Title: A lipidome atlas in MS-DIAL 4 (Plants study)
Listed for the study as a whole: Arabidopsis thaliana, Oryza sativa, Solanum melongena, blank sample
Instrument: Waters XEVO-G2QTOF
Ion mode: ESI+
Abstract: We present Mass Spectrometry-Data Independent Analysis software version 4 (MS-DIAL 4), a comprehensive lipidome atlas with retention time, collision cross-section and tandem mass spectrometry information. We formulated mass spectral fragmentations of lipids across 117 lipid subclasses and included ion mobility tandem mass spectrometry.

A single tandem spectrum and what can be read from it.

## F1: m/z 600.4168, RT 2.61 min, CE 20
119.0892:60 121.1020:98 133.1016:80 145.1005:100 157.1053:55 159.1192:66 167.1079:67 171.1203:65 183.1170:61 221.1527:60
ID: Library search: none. Formula: undetermined. Low-mass fragments fit 133.1016 C10H13+.
